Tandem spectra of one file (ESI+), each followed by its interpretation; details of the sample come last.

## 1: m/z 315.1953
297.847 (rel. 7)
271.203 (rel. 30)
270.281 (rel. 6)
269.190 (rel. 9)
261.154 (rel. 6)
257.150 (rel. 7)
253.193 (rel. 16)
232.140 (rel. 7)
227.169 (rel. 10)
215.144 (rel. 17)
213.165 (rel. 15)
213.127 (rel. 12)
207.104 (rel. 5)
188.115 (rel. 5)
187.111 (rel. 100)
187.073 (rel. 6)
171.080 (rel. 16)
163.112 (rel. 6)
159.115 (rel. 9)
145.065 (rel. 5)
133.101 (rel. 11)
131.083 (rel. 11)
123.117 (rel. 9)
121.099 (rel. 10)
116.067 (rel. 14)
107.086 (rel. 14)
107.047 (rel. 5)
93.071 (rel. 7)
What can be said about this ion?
The ion is C20H27O3+. A better scan would help confirm this. Confidence 0.96. RT = 2.3 min.
Assigned peaks: 269.190 C19H25O+; 213.127 C15H17O+; 187.111 C13H15O+; 171.080 C12H11O+; 163.112 C11H15O+; 145.065 C10H9O+; 133.101 C10H13+; 123.117 C9H15+; 107.086 C8H11+; 93.071 C7H9+

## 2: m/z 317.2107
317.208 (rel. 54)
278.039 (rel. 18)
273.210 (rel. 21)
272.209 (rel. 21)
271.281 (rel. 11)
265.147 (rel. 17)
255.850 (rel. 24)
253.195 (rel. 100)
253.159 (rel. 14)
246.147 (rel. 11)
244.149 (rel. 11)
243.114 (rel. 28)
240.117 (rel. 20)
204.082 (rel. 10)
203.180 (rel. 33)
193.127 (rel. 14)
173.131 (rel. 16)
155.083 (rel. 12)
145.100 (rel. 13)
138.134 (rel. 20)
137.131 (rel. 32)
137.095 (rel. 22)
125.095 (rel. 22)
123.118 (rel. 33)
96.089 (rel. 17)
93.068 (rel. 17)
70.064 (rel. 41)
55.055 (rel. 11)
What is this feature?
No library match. No confident formula. Losses from the precursor: CH2O2 + H2O to 253.195. Low-mass fragments fit 55.055 C4H7+. RT = 2.3 min

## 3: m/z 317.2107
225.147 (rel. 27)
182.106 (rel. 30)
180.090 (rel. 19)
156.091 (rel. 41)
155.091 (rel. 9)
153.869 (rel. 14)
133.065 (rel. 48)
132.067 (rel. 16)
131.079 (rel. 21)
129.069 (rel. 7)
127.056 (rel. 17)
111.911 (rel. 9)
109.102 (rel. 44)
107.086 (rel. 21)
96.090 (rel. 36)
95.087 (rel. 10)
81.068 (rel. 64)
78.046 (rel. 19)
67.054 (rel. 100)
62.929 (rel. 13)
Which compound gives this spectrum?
Ion formula probably C20H29O3+. RT = 2.2 min

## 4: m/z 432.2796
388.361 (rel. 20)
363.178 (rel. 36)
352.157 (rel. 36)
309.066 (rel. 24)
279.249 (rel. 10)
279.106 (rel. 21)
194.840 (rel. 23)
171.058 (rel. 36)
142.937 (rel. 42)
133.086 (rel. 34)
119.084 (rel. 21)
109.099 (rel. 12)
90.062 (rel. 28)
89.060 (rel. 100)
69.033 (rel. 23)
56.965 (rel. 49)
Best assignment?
The ion is C18H42NO10+. A better scan would help confirm this. Much of the strong signal is not assigned to this ion. RT = 2.2 min

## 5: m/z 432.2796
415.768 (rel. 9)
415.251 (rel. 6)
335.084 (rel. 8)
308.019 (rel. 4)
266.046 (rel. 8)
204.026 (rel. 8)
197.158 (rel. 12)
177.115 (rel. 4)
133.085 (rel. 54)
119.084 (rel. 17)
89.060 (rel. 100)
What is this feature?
[M+NH4]+ of C18H38O10, probably Nonaethylene glycol, OCCOCCOCCOCCOCCOCCOCCOCCOCCO. A better scan would help confirm this. Confidence 0.72. RT = 2.2 min.
Candidates for C18H38O10 [M+NH4]+, with the chance of each: Nonaethylene glycol, OCCOCCOCCOCCOCCOCCOCCOCCOCCO (72%); something else (28%)
Assigned peaks: 89.060 C4H9O2+

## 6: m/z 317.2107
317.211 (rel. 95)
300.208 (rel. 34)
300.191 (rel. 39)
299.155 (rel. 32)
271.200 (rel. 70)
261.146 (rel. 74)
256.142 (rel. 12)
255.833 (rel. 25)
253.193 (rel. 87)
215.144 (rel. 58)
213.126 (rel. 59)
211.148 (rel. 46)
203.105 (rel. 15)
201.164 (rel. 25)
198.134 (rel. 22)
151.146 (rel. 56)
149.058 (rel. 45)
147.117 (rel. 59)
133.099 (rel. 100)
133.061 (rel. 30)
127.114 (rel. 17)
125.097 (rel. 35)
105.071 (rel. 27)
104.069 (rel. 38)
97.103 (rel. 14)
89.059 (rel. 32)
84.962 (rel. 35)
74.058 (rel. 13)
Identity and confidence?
Likely formula C20H28O3 ([M+H]+, ion C20H29O3+). RT = 2.1 min

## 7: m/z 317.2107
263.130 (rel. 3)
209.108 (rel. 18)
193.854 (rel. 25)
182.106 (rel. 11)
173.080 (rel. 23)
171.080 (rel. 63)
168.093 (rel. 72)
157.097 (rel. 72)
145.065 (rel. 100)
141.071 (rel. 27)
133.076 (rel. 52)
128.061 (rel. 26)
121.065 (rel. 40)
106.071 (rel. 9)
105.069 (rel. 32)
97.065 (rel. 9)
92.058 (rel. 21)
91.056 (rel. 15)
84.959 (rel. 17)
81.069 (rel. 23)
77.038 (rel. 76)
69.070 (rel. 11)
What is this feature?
Ion formula probably C20H29O3+. Confidence 0.81. RT = 2.3 min.
Candidates for C20H28O3 [M+H]+, with the chance of each: methandienone m, CC12C=CC(=O)C=C1C(O)CC1C2CCC2(C)C1CCC2(C)O (31%); CC12C=CC(=O)C=C1CC(O)C1C2CCC2(C)C1CCC2(C)O (18%); CC12C=CC(=O)C=C1CCC1C2C(O)CC2(C)C1CCC2(C)O (8%); CC1CC2C3CCC4=CC(=O)C=CC4(C)C3C(O)CC2(C)C1O (4%); something else (39%)
Assigned peaks: 171.080 C12H11O+; 168.093 C13H12+•; 145.065 C10H9O+; 141.071 C11H9+; 128.061 C10H8+•; 121.065 C8H9O+; 105.069 C8H9+; 97.065 C6H9O+; 77.038 C6H5+; 69.070 C5H9+

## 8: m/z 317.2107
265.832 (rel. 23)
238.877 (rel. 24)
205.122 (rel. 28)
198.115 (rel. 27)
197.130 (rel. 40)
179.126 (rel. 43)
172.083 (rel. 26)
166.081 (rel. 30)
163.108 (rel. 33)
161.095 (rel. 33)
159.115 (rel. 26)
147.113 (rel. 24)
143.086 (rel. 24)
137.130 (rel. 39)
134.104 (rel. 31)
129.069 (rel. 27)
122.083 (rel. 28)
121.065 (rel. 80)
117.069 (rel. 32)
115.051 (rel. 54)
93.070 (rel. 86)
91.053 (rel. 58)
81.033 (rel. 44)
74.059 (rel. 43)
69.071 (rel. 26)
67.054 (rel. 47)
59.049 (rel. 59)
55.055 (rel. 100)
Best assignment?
The ion is C20H29O3+. RT = 2.3 min

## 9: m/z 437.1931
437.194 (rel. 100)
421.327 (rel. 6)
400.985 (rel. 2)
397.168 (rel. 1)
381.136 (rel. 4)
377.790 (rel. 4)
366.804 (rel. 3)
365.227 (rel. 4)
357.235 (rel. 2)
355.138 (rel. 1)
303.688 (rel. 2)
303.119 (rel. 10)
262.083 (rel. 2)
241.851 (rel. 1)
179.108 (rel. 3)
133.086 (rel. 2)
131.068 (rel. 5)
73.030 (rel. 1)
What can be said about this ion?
The ion is C24H30NaO6+. A better scan would help confirm this. RT = 2.1 min

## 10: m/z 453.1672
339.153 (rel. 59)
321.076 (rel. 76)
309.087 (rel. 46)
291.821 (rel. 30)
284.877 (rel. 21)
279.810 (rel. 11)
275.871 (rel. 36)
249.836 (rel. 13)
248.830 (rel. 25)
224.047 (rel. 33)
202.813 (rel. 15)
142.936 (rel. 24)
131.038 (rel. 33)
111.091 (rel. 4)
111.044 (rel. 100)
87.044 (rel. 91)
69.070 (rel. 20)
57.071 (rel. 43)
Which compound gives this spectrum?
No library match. No confident formula. Low-mass fragments fit 87.044 C4H7O2+, 69.070 C5H9+. RT = 2.2 min

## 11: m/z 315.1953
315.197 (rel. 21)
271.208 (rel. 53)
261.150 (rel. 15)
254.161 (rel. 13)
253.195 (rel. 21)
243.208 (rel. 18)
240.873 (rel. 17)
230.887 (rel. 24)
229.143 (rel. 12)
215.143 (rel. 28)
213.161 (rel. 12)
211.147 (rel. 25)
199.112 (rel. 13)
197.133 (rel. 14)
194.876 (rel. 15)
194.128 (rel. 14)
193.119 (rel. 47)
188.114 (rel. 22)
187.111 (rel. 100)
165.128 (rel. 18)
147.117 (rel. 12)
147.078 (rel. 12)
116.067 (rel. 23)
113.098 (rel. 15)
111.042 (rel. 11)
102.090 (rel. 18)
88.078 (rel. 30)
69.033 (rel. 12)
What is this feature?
Likely formula C20H26O3 ([M+H]+, ion C20H27O3+). RT = 2.1 min

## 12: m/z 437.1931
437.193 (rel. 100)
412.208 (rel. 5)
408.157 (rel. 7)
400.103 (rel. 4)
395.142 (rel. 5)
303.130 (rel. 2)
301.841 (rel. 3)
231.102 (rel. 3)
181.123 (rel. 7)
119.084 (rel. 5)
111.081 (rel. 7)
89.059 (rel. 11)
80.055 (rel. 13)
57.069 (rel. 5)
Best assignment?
Ion formula probably C24H30NaO6+. A better scan would help confirm this. RT = 2.3 min

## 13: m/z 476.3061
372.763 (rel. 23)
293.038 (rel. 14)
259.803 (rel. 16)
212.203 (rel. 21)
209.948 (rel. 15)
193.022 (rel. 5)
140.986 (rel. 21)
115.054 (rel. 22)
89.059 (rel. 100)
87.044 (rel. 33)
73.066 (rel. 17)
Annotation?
[M+NH4]+ of C20H42O11, probably decaethylene glycol, OCCOCCOCCOCCOCCOCCOCCOCCOCCOCCO. Confidence 0.75. RT = 2.2 min.
Candidates for C20H42O11 [M+NH4]+, with the chance of each: decaethylene glycol, OCCOCCOCCOCCOCCOCCOCCOCCOCCOCCO (75%); something else (25%)
Assigned peaks: 115.054 C9H7+; 89.059 C4H9O2+; 87.044 C4H7O2+

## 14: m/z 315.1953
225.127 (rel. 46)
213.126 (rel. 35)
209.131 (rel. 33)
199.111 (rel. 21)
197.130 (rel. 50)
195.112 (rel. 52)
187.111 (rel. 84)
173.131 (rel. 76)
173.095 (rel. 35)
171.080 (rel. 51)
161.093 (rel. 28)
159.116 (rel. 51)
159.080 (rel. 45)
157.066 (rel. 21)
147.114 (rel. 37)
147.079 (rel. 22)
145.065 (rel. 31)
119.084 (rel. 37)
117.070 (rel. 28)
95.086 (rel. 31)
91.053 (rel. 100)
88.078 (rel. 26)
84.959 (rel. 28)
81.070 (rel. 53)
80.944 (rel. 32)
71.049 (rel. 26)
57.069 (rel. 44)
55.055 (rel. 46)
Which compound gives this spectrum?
Likely formula C20H26O3 ([M+H]+, ion C20H27O3+). RT = 2.3 min

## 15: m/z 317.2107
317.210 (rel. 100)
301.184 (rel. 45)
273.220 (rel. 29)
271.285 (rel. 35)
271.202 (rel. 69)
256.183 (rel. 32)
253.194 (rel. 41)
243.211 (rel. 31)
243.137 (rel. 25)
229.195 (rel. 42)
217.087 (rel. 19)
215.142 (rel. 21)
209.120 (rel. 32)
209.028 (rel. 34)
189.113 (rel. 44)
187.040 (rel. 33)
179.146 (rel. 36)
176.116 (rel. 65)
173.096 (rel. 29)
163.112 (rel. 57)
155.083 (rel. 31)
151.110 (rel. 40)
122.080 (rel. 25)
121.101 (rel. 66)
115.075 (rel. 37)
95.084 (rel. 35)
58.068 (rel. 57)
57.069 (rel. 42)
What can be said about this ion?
Likely formula C20H28O3 ([M+H]+, ion C20H29O3+). RT = 2.3 min

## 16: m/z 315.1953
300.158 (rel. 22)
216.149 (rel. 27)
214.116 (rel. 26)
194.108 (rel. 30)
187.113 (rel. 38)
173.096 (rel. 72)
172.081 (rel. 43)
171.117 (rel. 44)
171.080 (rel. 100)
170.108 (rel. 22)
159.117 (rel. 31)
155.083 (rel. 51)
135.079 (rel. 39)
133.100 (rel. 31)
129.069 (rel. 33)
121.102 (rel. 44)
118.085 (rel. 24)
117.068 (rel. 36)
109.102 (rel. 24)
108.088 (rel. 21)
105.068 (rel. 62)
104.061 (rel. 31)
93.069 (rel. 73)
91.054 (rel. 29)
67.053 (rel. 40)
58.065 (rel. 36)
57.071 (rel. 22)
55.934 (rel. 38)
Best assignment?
The ion is C20H27O3+. RT = 2.1 min

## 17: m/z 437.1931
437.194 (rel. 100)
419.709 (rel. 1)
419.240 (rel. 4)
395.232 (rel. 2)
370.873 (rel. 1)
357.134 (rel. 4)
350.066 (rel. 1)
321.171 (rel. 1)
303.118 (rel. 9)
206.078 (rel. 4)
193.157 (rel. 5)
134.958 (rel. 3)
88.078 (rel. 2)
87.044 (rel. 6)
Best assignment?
Ion formula probably C24H30NaO6+. A better scan would help confirm this. RT = 2.3 min

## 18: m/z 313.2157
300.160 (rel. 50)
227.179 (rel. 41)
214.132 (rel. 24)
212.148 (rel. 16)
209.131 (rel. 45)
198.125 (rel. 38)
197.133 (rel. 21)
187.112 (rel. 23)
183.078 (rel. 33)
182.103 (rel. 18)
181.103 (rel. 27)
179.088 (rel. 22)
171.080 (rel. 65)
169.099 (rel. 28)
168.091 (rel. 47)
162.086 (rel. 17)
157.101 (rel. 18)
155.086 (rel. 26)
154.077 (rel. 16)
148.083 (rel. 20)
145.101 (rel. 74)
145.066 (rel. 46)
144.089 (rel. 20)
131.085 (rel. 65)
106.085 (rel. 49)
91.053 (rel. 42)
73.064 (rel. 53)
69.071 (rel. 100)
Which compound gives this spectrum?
Likely formula C21H28O2 ([M+H]+, ion C21H29O2+). RT = 2.3 min

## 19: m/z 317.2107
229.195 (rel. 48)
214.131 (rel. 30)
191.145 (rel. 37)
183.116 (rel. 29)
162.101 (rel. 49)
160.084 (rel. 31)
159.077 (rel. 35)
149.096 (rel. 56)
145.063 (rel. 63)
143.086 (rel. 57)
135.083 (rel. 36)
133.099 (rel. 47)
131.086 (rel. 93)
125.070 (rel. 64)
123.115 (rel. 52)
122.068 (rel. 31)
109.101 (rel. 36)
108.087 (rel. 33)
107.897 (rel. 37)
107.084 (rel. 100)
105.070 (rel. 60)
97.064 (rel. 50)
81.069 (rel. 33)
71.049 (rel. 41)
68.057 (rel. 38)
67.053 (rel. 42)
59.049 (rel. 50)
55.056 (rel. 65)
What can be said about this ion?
The ion is C20H29O3+. Much of the strong signal is not assigned to this ion. RT = 2.1 min

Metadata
Organism: Tunicata
Mass spectrometer: 6545 Q-TOF LC/MS
Preparation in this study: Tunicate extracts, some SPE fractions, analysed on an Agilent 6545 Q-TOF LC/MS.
Sample: material: tunicate; method: Agilent 6545 Q-TOF LC/MS
Study: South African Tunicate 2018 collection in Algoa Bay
